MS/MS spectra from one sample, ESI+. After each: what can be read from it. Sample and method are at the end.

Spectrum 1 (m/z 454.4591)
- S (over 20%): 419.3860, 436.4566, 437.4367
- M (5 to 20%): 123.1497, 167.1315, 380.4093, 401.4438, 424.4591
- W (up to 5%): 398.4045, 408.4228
Best ion formula, uncertain: C29H60NO2+. This scan alone may not settle the call. Some main peaks are unassigned, so the spectrum may be mixed. RT 54.3 min.

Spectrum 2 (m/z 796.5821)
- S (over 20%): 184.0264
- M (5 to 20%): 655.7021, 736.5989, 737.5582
Best ion formula, uncertain: C45H83NO8P+. This scan alone may not settle the call. Some main peaks are unassigned, so the spectrum may be mixed. RT 54.8 min.

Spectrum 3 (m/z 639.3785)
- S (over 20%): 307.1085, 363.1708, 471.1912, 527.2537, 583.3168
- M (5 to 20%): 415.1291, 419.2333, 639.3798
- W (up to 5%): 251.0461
Precursor loses C4H8 to 583.3168. Ranked ion formulas (unconfirmed): C38H56O6P+ 0.44; C28H55N4O12+ 0.09. RT 55.0 min.

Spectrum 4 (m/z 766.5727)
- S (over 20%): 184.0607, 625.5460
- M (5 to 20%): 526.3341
Likely the lipid PC 36:3 (C44H82NO8P, [M+H-H2O]+). This scan alone may not settle the call. RT 55.2 min.
Assigned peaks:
- 184.0607 C8H10NO4+

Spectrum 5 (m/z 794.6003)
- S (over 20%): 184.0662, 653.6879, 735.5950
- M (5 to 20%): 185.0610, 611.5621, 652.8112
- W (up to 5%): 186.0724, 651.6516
Best ion formula, uncertain: C46H85NO7P+. This scan alone may not settle the call. RT 55.2 min.

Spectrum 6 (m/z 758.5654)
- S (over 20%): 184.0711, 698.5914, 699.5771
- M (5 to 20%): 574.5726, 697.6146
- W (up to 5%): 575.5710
Best ion formula, uncertain: C42H81NO8P+. RT 55.4 min.

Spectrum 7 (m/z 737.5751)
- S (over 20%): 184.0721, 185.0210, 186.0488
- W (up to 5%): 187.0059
A weak lead: PC 31:0, C39H78NO8P, [M+NH4]+. RT 55.6 min.
Assigned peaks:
- 185.0210 C4H10O6P+
- 184.0721 C5H15NO4P+

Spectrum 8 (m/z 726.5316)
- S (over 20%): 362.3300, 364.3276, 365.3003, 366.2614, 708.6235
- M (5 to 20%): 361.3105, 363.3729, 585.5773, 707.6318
Best ion formula, uncertain: C41H75NO7P+. What was isolated is the M+2 isotope of that ion. RT 55.8 min.

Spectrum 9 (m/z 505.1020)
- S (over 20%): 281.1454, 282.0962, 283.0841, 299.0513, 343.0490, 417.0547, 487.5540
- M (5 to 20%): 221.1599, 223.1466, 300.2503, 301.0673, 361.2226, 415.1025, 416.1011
Likely siloxane background ion. This scan alone may not settle the call. RT 55.8 min.

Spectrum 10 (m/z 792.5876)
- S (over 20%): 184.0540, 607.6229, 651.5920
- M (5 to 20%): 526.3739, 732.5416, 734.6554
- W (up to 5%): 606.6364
Best ion formula, uncertain: C46H83NO7P+. This scan alone may not settle the call. RT 56.0 min.

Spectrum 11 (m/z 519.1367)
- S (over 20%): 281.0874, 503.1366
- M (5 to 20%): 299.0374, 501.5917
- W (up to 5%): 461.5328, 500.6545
Likely siloxane background ion. This scan alone may not settle the call. RT 56.1 min.

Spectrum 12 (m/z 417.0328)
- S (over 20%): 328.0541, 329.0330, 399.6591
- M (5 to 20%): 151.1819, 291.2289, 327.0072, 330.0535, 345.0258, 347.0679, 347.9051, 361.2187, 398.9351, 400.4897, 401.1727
Likely inorganic or metal-containing ion. This scan alone may not settle the call. RT 56.2 min.

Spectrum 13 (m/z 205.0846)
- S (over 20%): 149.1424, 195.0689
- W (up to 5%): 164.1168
Best ion formula, uncertain: C12H13O3+. This scan alone may not settle the call. Some main peaks are unassigned, so the spectrum may be mixed. RT 56.2 min.

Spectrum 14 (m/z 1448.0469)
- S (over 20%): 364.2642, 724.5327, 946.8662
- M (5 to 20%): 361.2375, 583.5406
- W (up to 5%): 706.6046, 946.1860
Best ion formula, uncertain: C82H149N2O14P2+. This ion alone may not settle the call. Some main peaks are unassigned, so the spectrum may be mixed. RT 56.2 min.

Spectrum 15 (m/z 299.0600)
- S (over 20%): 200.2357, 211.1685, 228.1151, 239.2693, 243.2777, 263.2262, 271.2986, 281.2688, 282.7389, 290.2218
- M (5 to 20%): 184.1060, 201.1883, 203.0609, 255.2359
Best ion formula, uncertain: C12H16N2O3PS+. RT 56.3 min.

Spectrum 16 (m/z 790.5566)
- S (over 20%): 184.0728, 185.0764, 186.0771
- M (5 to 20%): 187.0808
C42H81NO10P+; most likely C42H80NO10P as [M+H]+. No structure assigned. This scan alone may not settle the call. RT 56.4 min.
Assigned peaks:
- 184.0728 C5H15NO4P+

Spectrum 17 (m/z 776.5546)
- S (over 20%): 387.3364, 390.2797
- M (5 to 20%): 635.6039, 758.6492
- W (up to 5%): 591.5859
Ion formula C45H79NO7P+; adduct and structure open. This scan alone may not settle the call. RT 56.5 min.

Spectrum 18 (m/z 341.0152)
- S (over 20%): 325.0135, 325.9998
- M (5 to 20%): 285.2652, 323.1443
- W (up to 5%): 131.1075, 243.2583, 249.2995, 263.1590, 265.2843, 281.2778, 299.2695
Best ion formula, uncertain: C14H14ClN2O2S2+. This scan alone may not settle the call. RT 56.6 min.

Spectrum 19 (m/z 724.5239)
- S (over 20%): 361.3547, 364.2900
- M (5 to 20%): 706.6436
Ion formula C41H75NO7P+; adduct and structure open. This scan alone may not settle the call. RT 56.6 min.

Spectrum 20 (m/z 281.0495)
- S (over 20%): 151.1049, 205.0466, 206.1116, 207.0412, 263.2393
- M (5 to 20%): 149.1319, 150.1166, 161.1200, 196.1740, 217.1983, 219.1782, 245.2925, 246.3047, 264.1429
Best ion formula, uncertain: C13H14ClN2OS+. This scan alone may not settle the call. RT 56.8 min.

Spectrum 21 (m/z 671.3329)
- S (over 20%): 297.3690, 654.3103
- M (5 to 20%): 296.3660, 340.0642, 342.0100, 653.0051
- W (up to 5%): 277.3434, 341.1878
Ranked ion formulas (unconfirmed): C32H51N2O13+ 0.13. RT 56.9 min.

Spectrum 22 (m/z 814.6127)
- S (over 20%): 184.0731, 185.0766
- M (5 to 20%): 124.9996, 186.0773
Likely the lipid PC 38:3 (C46H86NO8P, [M+H]+). What was isolated is the M+2 isotope of that ion. RT 57.0 min.

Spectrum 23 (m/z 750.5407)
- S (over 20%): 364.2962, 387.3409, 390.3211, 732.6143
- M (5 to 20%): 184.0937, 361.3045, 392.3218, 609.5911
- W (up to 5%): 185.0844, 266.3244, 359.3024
Best ion formula, uncertain: C43H77NO7P+. This scan alone may not settle the call. RT 57.1 min.

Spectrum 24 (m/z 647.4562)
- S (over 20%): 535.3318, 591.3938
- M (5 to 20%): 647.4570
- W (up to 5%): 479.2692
[M+H]+ of C42H63O3P, probably Irgafos 168, CC(C)(C)c1ccc(OP(Oc2ccc(C(C)(C)C)cc2C(C)(C)C)Oc2ccc(C(C)(C)C)cc2C(C)(C)C)c(C(C)(C)C)c1. RT 57.3 min.
Assigned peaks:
- 647.4570 C42H64O3P+ (precursor)
- 591.3938 C38H56O3P+
- 535.3318 C34H48O3P+
- 479.2692 C30H40O3P+
Ranked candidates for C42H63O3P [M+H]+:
- 0.83 Irgafos 168, CC(C)(C)c1ccc(OP(Oc2ccc(C(C)(C)C)cc2C(C)(C)C)Oc2ccc(C(C)(C)C)cc2C(C)(C)C)c(C(C)(C)C)c1
- 0.17 none of these

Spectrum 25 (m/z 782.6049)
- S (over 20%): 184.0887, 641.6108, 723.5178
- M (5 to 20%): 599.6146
A weak lead: PE 40:2, C45H86NO8P, [M+H-H2O]+. This scan alone may not settle the call. RT 57.4 min.

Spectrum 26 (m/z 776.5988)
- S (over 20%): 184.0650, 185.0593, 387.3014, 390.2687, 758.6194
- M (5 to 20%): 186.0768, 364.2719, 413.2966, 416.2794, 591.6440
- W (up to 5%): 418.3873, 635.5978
Best ion formula, uncertain: C46H82NO8+. This scan alone may not settle the call. Some main peaks are unassigned, so the spectrum may be mixed. RT 57.5 min.

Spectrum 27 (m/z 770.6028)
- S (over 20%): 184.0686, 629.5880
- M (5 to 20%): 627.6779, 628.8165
Best ion formula, uncertain: C44H85NO7P+. RT 57.6 min.

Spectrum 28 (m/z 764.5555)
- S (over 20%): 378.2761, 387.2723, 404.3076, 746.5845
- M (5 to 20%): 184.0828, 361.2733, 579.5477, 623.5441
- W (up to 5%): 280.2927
C44H79NO7P+; most likely C44H78NO7P as [M+H]+. No structure assigned. This scan alone may not settle the call. RT 57.7 min.
Assigned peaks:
- 579.5477 C41H71O+
- 378.2761 C19H41NO4P+
- 361.2733 C23H37O3+

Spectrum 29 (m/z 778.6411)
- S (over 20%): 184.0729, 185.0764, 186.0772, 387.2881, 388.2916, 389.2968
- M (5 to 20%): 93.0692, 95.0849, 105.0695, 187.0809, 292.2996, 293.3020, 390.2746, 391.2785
By mass alone: 105.0695 C8H9+, 95.0849 C7H11+, 93.0692 C7H9+. RT 57.8 min.

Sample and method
Source: Homo sapiens
Instrument: LTQ Orbitrap Velos
Preparation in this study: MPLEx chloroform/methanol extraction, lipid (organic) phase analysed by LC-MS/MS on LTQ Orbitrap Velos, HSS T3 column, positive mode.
Sample metadata: material: primary human microvascular endothelial cells; method: lipidomics, positive mode, HSS T3 column, LTQ Orbitrap Velos; time: 24 h; extract: MPLEx chloroform phase (lipids); treatment: icMERS-CoV infection
Project: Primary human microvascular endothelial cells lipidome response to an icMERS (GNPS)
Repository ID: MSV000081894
